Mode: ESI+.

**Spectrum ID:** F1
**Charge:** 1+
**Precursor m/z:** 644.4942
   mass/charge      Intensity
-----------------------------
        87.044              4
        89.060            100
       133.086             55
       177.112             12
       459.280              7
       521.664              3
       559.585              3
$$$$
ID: Likely formula C32H66O11 ([M+NH4]+, ion C32H70NO11+). Likely class: Organooxygen compounds. Confidence 0.89. Retention time: 6.9 min.
Structure candidates for C32H66O11 [M+NH4]+, most likely first: 37% CCCCCCCCCCCCOCCOCCOCCOCCOCCOCCOCCOCCOCCOCCO; 6% CC(C)CC(C)CC(CC(C)C)OCCOCCOCCOCCOCCOCCOCCOCCOCCOCCO; 4% CCCCCCCCCCC(C)OCCOCCOCCOCCOCCOCCOCCOCCOCCOCCO (in silico); 53% other
Peak assignments: m/z 459.280 C20H43O11+; m/z 177.112 C8H17O4+; m/z 133.086 C6H13O3+; m/z 89.060 C4H9O2+; m/z 87.044 C4H7O2+

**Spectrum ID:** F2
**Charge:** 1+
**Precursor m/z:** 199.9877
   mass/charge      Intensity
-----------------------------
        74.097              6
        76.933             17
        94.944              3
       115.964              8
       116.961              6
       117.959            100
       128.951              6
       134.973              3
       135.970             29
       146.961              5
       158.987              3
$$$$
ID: Likely inorganic or metal-containing ion. Confidence 0.80. Retention time: 6.9 min.

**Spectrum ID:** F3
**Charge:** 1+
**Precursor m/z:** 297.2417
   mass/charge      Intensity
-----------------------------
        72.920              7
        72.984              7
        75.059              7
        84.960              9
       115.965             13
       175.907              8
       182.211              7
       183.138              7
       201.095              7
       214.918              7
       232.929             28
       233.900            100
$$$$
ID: Likely inorganic or metal-containing ion. Confidence 0.80. Retention time: 6.9 min.

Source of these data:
Sample origin: Mus musculus
MS platform: Q Exactive
Extract: methanol-water (1:1)
Sex: female
Method: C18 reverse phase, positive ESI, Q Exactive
Study: ABX 3D Mouse Plates 17-21
